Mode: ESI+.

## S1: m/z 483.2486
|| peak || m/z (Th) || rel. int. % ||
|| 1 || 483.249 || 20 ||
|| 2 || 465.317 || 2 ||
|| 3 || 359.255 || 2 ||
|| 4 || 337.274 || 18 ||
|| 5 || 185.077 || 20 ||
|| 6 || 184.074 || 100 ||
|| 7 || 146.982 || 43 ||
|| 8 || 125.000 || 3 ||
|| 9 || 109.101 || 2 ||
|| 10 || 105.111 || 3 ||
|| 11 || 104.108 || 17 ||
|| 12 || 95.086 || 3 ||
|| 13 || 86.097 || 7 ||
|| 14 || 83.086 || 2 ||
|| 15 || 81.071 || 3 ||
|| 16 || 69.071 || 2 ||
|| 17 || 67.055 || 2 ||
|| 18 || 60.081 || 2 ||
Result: Small ions: 104.108 C5H14NO+, 86.097 C5H12N+. Possible markers: 104.108 (choline). The spectrum may be mixed. It comes off at 2.6 min.

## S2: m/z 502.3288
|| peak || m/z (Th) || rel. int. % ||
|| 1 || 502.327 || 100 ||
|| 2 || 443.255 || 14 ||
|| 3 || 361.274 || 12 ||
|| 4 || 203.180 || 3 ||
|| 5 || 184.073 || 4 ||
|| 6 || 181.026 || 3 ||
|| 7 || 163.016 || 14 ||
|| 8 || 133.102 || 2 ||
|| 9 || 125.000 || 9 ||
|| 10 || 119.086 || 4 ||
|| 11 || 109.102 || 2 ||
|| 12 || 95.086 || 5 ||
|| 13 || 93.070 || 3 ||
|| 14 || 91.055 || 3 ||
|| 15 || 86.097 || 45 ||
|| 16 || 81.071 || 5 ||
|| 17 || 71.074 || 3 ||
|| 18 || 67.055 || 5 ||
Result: Small ions: 133.102 C10H13+, 119.086 C9H11+, 109.102 C8H13+, 95.086 C7H11+, 93.070 C7H9+, 91.055 C7H7+, 86.097 C5H12N+, 81.071 C6H9+, 67.055 C5H7+. Tentative formulas, best first: C24H50NNaO6P+ (score 0.10, explains 96%). The spectrum may be mixed. It comes off at 2.6 min.

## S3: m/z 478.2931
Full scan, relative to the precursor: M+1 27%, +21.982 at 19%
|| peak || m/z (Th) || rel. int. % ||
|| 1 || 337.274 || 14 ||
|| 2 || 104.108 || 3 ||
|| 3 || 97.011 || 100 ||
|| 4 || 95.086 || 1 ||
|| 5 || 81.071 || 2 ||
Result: The ion is C23H45NO7P+. A better scan would help confirm this. Much of the strong signal is not assigned to this ion. It comes off at 2.7 min.

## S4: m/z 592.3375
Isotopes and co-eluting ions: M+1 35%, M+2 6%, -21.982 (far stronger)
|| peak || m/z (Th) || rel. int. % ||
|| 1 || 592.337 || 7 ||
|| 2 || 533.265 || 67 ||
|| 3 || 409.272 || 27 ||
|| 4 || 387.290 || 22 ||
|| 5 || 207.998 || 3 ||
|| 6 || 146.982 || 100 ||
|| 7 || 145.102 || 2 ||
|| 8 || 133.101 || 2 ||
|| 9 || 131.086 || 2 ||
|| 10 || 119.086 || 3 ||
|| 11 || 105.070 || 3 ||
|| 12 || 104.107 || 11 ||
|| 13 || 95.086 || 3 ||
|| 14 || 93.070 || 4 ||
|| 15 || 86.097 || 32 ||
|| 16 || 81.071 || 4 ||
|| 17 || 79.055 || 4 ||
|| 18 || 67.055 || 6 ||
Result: Probably LPC 22:5, C30H52NO7P, as [M+Na]+. (p = 0.81). It comes off at 2.7 min.
Fragment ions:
m/z 67.055 C5H7+
m/z 81.071 C6H9+
m/z 86.097 C5H12N+
m/z 93.070 C7H9+
m/z 104.107 C5H14NO+
m/z 146.982 C2H5NaO4P+
m/z 387.290 C23H40NaO3+
m/z 533.265 C27H43NaO7P+ loss of C3H9N
m/z 592.337 precursor

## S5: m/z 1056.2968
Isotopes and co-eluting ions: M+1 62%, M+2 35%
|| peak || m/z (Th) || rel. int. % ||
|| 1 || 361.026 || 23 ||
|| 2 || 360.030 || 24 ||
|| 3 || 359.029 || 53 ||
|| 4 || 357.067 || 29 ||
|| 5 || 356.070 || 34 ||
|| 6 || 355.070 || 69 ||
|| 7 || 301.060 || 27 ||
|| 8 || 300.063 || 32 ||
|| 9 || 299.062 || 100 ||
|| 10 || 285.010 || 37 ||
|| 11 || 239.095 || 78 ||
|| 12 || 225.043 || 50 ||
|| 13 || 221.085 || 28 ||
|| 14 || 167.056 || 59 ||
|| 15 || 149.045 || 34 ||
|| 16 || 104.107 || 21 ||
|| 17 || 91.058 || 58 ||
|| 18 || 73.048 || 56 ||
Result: Small ions: 149.045 C5H9O5+, 104.107 C5H14NO+. Possible markers: 104.107 (choline). It comes off at 2.7 min.

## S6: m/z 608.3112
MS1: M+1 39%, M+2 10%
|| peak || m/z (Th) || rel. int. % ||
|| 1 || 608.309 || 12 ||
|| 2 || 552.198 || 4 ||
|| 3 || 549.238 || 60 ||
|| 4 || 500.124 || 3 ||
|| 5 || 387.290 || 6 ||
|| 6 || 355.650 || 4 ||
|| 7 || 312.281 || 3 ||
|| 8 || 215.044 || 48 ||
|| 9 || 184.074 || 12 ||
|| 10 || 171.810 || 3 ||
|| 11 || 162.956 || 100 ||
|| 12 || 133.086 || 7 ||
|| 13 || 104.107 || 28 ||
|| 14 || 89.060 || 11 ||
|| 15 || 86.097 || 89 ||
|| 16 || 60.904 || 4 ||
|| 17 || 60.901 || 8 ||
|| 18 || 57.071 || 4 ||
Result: Tentatively the lipid LPC 22:5 (C30H52NO7P, [M+K]+). (p = 0.56). It comes off at 2.7 min.
Fragment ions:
m/z 57.071 C4H9+
m/z 86.097 C5H12N+
m/z 104.107 C5H14NO+
m/z 162.956 C2H5KO4P+
m/z 387.290 C25H39O3+
m/z 549.238 C27H43KO7P+ loss of C3H9N
m/z 608.309 precursor

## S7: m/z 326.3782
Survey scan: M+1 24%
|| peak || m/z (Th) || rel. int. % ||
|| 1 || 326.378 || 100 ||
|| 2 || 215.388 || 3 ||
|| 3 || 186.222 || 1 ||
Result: The ion is C22H48N+. A better scan would help confirm this. It comes off at 2.7 min.

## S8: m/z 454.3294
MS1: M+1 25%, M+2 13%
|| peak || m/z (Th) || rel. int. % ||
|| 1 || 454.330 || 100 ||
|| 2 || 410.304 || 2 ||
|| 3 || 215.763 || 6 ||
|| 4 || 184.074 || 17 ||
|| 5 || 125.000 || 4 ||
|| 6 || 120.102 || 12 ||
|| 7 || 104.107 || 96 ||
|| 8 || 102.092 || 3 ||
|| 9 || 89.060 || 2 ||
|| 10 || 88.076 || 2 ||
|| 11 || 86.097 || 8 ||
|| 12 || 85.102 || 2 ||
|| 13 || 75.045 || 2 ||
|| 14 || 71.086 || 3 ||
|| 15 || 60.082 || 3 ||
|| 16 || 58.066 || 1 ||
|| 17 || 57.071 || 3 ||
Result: Probably LPC O-14:0, C22H48NO6P, as [M+H]+. (p = 0.79). It comes off at 2.7 min.
Fragment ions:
m/z 86.097 C5H12N+
m/z 104.107 C5H14NO+
m/z 120.102 C5H14NO2+
m/z 125.000 C2H6O4P+
m/z 184.074 C5H15NO4P+
m/z 454.330 precursor

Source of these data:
Organism: Danio rerio
Mass spectrometer: Thermo Q Exactive HF-X Orbitrap
Time: 4 weeks
Genotype: tango2 mutant
Method: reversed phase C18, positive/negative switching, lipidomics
Material: muscle
Sample: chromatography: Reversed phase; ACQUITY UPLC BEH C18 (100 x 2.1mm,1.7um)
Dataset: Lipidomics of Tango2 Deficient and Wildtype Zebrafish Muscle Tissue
